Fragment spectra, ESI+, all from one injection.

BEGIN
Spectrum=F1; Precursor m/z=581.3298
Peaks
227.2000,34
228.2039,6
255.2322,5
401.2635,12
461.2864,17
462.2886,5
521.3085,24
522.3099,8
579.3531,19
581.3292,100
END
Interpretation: Ion formula probably C31H49O10+. A better scan would help confirm this. Estimated probability 0.76. It comes off at 402 s.

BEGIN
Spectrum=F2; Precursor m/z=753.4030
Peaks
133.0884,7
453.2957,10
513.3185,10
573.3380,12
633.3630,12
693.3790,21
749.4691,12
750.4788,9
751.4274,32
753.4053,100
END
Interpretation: Mass differences fit C2H4O2 to 693.3790, C6H12O6 to 573.3380. It comes off at 402 s.

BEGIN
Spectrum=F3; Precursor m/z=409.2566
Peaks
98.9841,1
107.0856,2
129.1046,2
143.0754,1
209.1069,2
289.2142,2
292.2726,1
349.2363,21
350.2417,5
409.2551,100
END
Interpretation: Ion formula probably C21H38NaO6+. A better scan would help confirm this. Estimated probability 0.81. It comes off at 402 s.

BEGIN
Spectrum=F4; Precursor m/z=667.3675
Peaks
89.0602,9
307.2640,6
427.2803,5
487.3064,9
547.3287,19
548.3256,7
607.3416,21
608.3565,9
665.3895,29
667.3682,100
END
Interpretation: Small ions: 89.0602 C4H9O2+. Possible markers: 89.0602 (polyethylene glycol unit). It comes off at 403 s.

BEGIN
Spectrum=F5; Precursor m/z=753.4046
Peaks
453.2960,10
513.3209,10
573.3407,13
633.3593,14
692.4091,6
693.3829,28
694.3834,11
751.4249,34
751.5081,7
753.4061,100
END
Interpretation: Mass differences fit C2H4O2 to 693.3829, C6H12O6 to 573.3407. It comes off at 403 s.

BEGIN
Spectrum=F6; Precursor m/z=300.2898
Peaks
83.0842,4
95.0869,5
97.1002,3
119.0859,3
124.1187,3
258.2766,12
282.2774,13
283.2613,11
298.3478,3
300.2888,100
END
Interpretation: Tentatively Palmitoylethanolamide, CCCCCCCCCCCCCCCC(=O)NCCO or a related isomer (C18H37NO2, [M+H]+). It comes off at 404 s.

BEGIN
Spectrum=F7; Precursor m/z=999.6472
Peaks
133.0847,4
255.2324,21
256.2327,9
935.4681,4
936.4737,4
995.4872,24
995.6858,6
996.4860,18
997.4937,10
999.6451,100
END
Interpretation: Ion formula probably C48H96NaO19+. This ion alone may not settle the call. It comes off at 404 s.

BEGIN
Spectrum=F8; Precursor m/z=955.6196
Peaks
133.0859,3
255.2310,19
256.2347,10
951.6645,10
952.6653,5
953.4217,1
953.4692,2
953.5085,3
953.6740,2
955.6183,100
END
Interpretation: The ion is C46H92NaO18+. This ion alone may not settle the call. It comes off at 405 s.

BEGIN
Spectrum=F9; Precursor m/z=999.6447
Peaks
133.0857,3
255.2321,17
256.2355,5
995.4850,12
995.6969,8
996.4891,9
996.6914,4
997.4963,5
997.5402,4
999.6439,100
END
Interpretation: Ion formula probably C48H96NaO19+. This ion alone may not settle the call. It comes off at 405 s.

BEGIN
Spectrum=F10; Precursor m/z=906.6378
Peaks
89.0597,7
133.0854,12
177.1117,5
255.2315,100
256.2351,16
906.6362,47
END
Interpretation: [M+NH4]+ of C44H88O17; probably CCCCCCCCCCCCCC(=O)OCCOCCOCCOCCOCCOCCOCCOCCOCCOCCOCCOCCOCCOCCOCCO or a near isomer. Estimated probability 0.78. It comes off at 406 s.
Possible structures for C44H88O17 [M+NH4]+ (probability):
  0.78 CCCCCCCCCCCCCC(=O)OCCOCCOCCOCCOCCOCCOCCOCCOCCOCCOCCOCCOCCOCCOCCO
  0.22 other

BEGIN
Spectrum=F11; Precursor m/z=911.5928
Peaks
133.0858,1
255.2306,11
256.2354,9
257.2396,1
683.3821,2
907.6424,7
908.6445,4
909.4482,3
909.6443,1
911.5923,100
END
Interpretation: [M+Na]+ of C44H88O17; probably CCCCCCCCCCCCCC(=O)OCCOCCOCCOCCOCCOCCOCCOCCOCCOCCOCCOCCOCCOCCOCCO or a near isomer. It comes off at 406 s.

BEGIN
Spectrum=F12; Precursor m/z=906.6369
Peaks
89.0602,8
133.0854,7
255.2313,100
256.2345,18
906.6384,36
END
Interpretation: [M+NH4]+ of C44H88O17; probably CCCCCCCCCCCCCC(=O)OCCOCCOCCOCCOCCOCCOCCOCCOCCOCCOCCOCCOCCOCCOCCO or a near isomer. Estimated probability 0.78. It comes off at 407 s.
Possible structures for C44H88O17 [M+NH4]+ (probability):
  0.78 CCCCCCCCCCCCCC(=O)OCCOCCOCCOCCOCCOCCOCCOCCOCCOCCOCCOCCOCCOCCOCCO
  0.22 other

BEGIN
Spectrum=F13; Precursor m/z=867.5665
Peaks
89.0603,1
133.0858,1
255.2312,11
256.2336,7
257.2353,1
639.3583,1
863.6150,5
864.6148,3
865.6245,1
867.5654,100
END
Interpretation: Ion formula probably C42H84NaO16+. This ion alone may not settle the call. It comes off at 407 s.

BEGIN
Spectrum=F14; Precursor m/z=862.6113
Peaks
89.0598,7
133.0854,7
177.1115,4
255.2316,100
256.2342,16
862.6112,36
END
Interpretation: [M+NH4]+ of C42H84O16; probably CCCCCCCCCCCCCC(=O)OCCOCCOCCOCCOCCOCCOCCOCCOCCOCCOCCOCCOCCOCCO or a near isomer. Estimated probability 0.78. It comes off at 407 s.
Possible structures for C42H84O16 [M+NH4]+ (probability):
  0.78 CCCCCCCCCCCCCC(=O)OCCOCCOCCOCCOCCOCCOCCOCCOCCOCCOCCOCCOCCOCCO
  0.22 other

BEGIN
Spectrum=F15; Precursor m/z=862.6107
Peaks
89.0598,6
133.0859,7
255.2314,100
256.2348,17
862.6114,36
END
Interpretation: [M+NH4]+ of C42H84O16; probably CCCCCCCCCCCCCC(=O)OCCOCCOCCOCCOCCOCCOCCOCCOCCOCCOCCOCCOCCOCCO or a near isomer. Likely class: Fatty Acyls. Estimated probability 0.78. It comes off at 407 s.
Possible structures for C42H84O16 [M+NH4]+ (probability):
  0.78 CCCCCCCCCCCCCC(=O)OCCOCCOCCOCCOCCOCCOCCOCCOCCOCCOCCOCCOCCOCCO
  0.22 other

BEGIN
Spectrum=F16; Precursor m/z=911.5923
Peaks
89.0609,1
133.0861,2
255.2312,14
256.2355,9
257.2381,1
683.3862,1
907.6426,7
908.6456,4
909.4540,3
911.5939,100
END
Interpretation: [M+Na]+ of C44H88O17; probably CCCCCCCCCCCCCC(=O)OCCOCCOCCOCCOCCOCCOCCOCCOCCOCCOCCOCCOCCOCCOCCO or a near isomer. It comes off at 407 s.

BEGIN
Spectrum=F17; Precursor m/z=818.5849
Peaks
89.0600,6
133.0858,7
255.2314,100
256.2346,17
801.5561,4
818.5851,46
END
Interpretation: [M+NH4]+ of C40H80O15; probably CCCCCCCCCCCCCC(=O)OCCOCCOCCOCCOCCOCCOCCOCCOCCOCCOCCOCCOCCO or a near isomer. Estimated probability 0.78. It comes off at 408 s.
Possible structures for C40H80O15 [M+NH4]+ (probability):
  0.78 CCCCCCCCCCCCCC(=O)OCCOCCOCCOCCOCCOCCOCCOCCOCCOCCOCCOCCOCCO
  0.22 other

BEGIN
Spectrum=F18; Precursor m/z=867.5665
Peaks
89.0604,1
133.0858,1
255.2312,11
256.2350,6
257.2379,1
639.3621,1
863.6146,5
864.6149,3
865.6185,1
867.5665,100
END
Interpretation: [M+Na]+ of C42H84O16; probably CCCCCCCCCCCCCC(=O)OCCOCCOCCOCCOCCOCCOCCOCCOCCOCCOCCOCCOCCOCCO or a near isomer. This ion alone may not settle the call. Estimated probability 0.73. It comes off at 408 s.

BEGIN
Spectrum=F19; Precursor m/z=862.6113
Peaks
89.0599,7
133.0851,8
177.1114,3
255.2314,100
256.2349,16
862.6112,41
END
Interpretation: [M+NH4]+ of C42H84O16; probably CCCCCCCCCCCCCC(=O)OCCOCCOCCOCCOCCOCCOCCOCCOCCOCCOCCOCCOCCOCCO or a near isomer. Estimated probability 0.78. It comes off at 408 s.
Possible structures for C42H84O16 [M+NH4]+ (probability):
  0.78 CCCCCCCCCCCCCC(=O)OCCOCCOCCOCCOCCOCCOCCOCCOCCOCCOCCOCCOCCOCCO
  0.22 other

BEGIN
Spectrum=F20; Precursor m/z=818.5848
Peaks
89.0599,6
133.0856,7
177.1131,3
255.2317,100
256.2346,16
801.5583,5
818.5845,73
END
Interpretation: [M+NH4]+ of C40H80O15; probably CCCCCCCCCCCCCC(=O)OCCOCCOCCOCCOCCOCCOCCOCCOCCOCCOCCOCCOCCO or a near isomer. Estimated probability 0.78. It comes off at 409 s.
Possible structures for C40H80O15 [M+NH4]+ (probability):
  0.78 CCCCCCCCCCCCCC(=O)OCCOCCOCCOCCOCCOCCOCCOCCOCCOCCOCCOCCOCCO
  0.22 other

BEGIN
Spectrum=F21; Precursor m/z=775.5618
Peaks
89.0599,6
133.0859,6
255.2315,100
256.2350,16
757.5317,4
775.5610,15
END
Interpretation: Ion formula probably C39H81O14+. The selected precursor is its M+2 isotope peak. Estimated probability 0.60. It comes off at 409 s.

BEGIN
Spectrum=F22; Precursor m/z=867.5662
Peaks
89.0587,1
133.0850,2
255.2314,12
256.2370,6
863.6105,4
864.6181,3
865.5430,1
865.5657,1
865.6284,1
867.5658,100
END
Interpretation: [M+Na]+ of C42H84O16; probably CCCCCCCCCCCCCC(=O)OCCOCCOCCOCCOCCOCCOCCOCCOCCOCCOCCOCCOCCOCCO or a near isomer. This ion alone may not settle the call. Estimated probability 0.73. It comes off at 409 s.

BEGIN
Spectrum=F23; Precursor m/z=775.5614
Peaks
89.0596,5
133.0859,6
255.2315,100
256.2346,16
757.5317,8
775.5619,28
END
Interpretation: Ion formula probably C39H81O14+. The selected precursor is its M+2 isotope peak. Estimated probability 0.65. It comes off at 410 s.

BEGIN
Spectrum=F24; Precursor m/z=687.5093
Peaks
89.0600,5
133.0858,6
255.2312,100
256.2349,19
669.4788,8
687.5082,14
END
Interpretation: Ion formula probably C35H73O12+. The selected precursor is its M+2 isotope peak. Estimated probability 0.65. It comes off at 411 s.

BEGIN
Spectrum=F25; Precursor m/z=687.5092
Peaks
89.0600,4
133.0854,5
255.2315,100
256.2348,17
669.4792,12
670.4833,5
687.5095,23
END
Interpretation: Ion formula probably C35H73O12+. The selected precursor is its M+2 isotope peak. Estimated probability 0.72. It comes off at 411 s.

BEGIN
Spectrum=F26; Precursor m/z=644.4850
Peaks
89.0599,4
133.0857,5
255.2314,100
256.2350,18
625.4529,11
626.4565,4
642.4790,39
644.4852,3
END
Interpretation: Ion formula probably C34H71KNO7+. This ion alone may not settle the call. Estimated probability 0.72. It comes off at 413 s.

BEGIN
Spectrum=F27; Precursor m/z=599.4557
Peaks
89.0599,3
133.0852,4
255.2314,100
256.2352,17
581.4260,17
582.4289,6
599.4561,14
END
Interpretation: Ion formula probably C31H65O10+. The selected precursor is its M+2 isotope peak. Estimated probability 0.66. It comes off at 414 s.

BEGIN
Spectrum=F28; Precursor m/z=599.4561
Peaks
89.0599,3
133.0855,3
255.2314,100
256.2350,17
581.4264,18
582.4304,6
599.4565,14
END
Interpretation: Ion formula probably C31H65O10+. The selected precursor is its M+2 isotope peak. Estimated probability 0.65. It comes off at 415 s.

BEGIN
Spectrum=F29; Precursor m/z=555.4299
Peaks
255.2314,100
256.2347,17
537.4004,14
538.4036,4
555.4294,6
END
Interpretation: Ion formula probably C29H61O9+. The selected precursor is its M+2 isotope peak. Estimated probability 0.71. It comes off at 415 s.

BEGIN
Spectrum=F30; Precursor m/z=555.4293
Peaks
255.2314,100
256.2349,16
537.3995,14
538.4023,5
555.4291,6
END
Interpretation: Ion formula probably C29H61O9+. The selected precursor is its M+2 isotope peak. Estimated probability 0.64. It comes off at 416 s.

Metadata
Sample origin: Homo sapiens
Mass spectrometer: maXis impact HD
Preparation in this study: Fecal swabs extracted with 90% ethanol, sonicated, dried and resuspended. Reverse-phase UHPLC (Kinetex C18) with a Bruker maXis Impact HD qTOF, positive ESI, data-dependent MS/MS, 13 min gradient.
Material: stool (fecal swab)
Method: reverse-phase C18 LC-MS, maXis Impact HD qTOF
Extract: 90% ethanol-water
Study: American Gut Phase 1 - Metabolomics
